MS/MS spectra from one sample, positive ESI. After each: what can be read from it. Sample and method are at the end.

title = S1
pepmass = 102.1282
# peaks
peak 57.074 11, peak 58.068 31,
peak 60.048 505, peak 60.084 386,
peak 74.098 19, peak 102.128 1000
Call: Tentative composition C6H16N+. It comes off at 7.8 min.

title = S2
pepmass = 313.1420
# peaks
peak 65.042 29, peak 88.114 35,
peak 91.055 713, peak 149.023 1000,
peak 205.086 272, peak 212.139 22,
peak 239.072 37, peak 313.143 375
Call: [M+H]+ of C19H20O4; a weak lead is Benzyl butyl phthalate, CCCCOC(=O)c1ccccc1C(=O)OCc1ccccc1 or something close to it. This scan alone may not settle the call. It comes off at 7.4 min.
Chance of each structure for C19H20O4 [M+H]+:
- Benzyl butyl phthalate, CCCCOC(=O)c1ccccc1C(=O)OCc1ccccc1 (65%)
- other (35%)
Fragment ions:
- 149.023: C8H5O3+ (loss of C11H16O)
- 205.086: C12H13O3+ (loss of C7H8O)
- 313.143: C19H21O4+ (precursor)

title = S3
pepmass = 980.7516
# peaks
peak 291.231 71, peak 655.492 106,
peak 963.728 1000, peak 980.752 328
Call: Tentative composition C58H103NNaO9+. Another ion of the same compound would help confirm this. It comes off at 9.6 min.
Fragment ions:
- 291.231: C19H31O2+
- 963.728: C58H100NaO9+ (loss of NH3)
- 980.752: C58H103NNaO9+ (precursor)

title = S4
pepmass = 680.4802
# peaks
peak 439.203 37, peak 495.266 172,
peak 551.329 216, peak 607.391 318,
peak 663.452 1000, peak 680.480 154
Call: [M+NH4]+ of C42H63O4P, probably Tris(2,4-di-tert-butylphenyl)phosphate, CC(C)(C)c1ccc(OP(=O)(Oc2ccc(C(C)(C)C)cc2C(C)(C)C)Oc2ccc(C(C)(C)C)cc2C(C)(C)C)c(C(C)(C)C)c1. Class: Organic phosphoric acids and derivatives. It comes off at 7.6 min.
Chance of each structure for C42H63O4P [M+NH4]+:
- Tris(2,4-di-tert-butylphenyl)phosphate, CC(C)(C)c1ccc(OP(=O)(Oc2ccc(C(C)(C)C)cc2C(C)(C)C)Oc2ccc(C(C)(C)C)cc2C(C)(C)C)c(C(C)(C)C)c1 (73%)
- tris(3,5-ditert-butylphenyl) phosphate, CC(C)(C)c1cc(OP(=O)(Oc2cc(C(C)(C)C)cc(C(C)(C)C)c2)Oc2cc(C(C)(C)C)cc(C(C)(C)C)c2)cc(C(C)(C)C)c1 (4%)
- other (23%)
Fragment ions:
- 495.266: C30H40O4P+ (loss of C12H27N)
- 551.329: C34H48O4P+ (loss of C8H19N)
- 607.391: C38H56O4P+ (loss of C4H11N)
- 663.452: C42H64O4P+ (loss of NH3)
- 680.480: C42H67NO4P+ (precursor)

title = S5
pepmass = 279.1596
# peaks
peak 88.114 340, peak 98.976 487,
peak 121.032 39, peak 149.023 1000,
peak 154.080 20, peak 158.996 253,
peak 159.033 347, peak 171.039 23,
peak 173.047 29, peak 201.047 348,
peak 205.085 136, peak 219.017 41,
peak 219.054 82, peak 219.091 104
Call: Probably not a sample metabolite as such: calcium adduct ion, CaC10H27N2O4+. It comes off at 7.5 min.

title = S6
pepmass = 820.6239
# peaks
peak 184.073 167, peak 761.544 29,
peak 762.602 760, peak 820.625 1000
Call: Tentative composition C48H87NO7P+. This scan alone may not settle the call. It comes off at 7.1 min.

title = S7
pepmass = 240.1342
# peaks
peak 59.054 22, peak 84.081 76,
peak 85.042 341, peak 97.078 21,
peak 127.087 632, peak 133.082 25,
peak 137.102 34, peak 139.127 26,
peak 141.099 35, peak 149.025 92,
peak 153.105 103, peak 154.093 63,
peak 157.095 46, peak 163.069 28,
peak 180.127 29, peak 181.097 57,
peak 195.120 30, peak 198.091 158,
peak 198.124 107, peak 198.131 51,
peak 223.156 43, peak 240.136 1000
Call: Neutral losses: C2H2O to 198.124. Small ions: 127.087 C6H11N2O+, 84.081 C5H10N+. Formula: undetermined. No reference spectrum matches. It comes off at 7.5 min.

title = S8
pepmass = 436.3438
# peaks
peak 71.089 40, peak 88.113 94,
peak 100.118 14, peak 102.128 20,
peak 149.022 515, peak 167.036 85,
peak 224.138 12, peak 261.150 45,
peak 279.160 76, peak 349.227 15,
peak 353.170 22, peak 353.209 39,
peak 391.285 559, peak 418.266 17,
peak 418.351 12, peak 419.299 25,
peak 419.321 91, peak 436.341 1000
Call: Tentative composition C26H46NO4+. This scan alone may not settle the call. It comes off at 7.8 min.

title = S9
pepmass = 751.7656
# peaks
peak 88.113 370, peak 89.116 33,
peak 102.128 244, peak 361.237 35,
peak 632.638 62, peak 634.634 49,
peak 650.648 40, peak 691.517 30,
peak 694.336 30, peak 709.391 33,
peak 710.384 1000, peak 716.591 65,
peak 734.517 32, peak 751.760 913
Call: Small ions: 102.128 C6H16N+, 88.113 C5H14N+. Formula: undetermined. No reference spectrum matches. It comes off at 8.9 min.

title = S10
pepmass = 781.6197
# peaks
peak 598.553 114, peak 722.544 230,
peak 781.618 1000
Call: Ion C43H87N2NaO6P+, likely [M+Na]+ of C43H87N2O6P; structure open. Class: Sphingolipids. It comes off at 7.1 min.
Fragment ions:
- 722.544: C40H78NNaO6P+ (loss of C3H9N)
- 781.618: C43H87N2NaO6P+ (precursor)

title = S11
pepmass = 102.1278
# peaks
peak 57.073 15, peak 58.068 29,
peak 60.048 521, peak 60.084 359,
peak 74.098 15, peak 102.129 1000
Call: Tentative composition C6H16N+. It comes off at 7.4 min.

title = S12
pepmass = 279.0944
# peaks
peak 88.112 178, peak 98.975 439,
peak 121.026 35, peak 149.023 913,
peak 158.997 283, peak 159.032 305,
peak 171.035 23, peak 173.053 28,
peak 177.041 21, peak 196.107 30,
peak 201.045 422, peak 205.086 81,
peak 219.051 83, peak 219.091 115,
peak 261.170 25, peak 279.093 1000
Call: Composition C18H16OP+; not identified further. Much of the strong signal is not assigned to this ion. It comes off at 7.2 min.

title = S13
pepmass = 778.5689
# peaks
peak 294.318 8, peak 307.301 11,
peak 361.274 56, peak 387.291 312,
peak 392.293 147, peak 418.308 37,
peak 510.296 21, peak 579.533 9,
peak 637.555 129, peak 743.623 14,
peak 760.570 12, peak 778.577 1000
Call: Tentatively the lipid PE O-40:6 (C45H80NO7P, [M+H]+). It comes off at 7.3 min.
Fragment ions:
- 361.274: C23H37O3+
- 387.291: C25H39O3+
- 510.296: C27H45NO6P+
- 637.555: C43H73O3+ (loss of C2H8NO4P)
- 778.577: C45H81NO7P+ (precursor)

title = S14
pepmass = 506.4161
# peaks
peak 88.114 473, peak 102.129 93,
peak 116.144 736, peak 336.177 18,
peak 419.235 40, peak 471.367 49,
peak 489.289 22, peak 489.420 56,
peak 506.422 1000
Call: Small ions: 116.144 C7H18N+, 102.129 C6H16N+. Formula: undetermined. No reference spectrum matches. It comes off at 9.0 min.

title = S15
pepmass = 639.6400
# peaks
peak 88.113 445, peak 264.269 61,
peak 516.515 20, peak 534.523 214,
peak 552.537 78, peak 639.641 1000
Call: Ranked ion formulas (unconfirmed): C40H83N2O3+ 0.52. If right, neutral C40H82N2O3, [M+H]+. If C40H83N2O3+: main product ions: 552.537 C35H70NO3+, 264.269 C18H34N+, 88.113 C5H14N+. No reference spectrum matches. It comes off at 7.1 min.

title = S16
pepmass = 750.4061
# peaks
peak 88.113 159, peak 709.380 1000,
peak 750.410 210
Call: Small ions: 88.113 C5H14N+. Ranked ion formulas (unconfirmed): C39H60NO13+ 0.11. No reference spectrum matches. It comes off at 9.0 min.

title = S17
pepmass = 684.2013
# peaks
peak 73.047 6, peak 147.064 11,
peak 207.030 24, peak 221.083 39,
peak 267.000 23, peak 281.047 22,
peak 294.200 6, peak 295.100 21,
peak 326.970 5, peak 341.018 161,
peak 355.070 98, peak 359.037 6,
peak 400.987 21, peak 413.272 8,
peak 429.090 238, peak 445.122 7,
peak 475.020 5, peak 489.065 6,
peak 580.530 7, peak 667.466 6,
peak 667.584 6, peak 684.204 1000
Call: Likely siloxane background ion. It comes off at 8.1 min.

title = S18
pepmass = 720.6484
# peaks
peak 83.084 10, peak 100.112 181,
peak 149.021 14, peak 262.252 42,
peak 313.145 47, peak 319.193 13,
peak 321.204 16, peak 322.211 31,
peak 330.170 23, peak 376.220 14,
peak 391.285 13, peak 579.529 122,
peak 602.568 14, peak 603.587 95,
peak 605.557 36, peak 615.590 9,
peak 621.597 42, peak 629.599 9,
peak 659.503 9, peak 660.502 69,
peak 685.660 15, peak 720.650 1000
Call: Tentative composition C45H86NO5+. It comes off at 8.1 min.
Chance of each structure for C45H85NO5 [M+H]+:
- CCCCCCCCC=CCCCCCCCC(=O)OCC(COCCN(CC)CC)OC(=O)CCCCCCCC=CCCCCCCCC (25%)
- other (75%)
Fragment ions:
- 100.112: C6H14N+
- 262.252: C18H32N+
- 391.285: C24H39O4+
- 603.587: C44H75+ (loss of CH11NO5)
- 605.557: C42H71NO+•
- 615.590: C38H79O5+ (loss of C7H7N)
- 621.597: C44H77O+ (loss of CH9NO4)
- 720.650: C45H86NO5+ (precursor)

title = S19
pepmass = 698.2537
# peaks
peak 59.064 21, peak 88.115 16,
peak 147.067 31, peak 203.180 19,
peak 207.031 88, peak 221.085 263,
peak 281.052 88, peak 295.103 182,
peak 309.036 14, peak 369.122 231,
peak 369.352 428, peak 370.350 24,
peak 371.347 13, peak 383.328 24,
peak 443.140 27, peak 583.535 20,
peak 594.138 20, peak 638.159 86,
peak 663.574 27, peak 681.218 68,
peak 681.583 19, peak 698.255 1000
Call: Likely siloxane background ion. It comes off at 8.7 min.

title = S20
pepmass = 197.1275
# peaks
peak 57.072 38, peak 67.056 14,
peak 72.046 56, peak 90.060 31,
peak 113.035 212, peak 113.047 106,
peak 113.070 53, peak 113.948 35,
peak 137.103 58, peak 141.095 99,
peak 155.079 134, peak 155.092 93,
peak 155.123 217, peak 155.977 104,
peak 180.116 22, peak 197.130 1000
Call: Tentative composition C10H17N2O2+. This spectrum alone may not be enough to confirm it. It comes off at 7.2 min.

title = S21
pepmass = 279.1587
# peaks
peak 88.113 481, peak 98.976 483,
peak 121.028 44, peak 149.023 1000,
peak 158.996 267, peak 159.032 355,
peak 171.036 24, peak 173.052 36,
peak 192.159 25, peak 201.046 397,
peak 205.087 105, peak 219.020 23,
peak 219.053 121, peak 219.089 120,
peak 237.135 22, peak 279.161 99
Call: Probably not a sample metabolite as such: calcium adduct ion, CaC10H27N2O4+. It comes off at 7.0 min.

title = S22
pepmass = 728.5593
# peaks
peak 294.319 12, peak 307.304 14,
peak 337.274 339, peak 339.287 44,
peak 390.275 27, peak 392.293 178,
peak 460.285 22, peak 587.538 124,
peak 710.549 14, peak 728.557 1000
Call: Tentatively the lipid PE O-36:3 (C41H78NO7P, [M+H]+). It comes off at 7.2 min.
Fragment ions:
- 337.274: C21H37O3+
- 339.287: C21H39O3+
- 390.275: C20H41NO4P+
- 460.285: C23H43NO6P+
- 587.538: C39H71O3+ (loss of C2H8NO4P)
- 710.549: C41H77NO6P+ (loss of H2O)
- 728.557: C41H79NO7P+ (precursor)

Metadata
Species: Homo sapiens
Sample metadata: treatment: rest; clinical group: scleroderma, low risk of PAH; method: reversed-phase LC-MS, positive mode, QTOF; material: plasma
Title: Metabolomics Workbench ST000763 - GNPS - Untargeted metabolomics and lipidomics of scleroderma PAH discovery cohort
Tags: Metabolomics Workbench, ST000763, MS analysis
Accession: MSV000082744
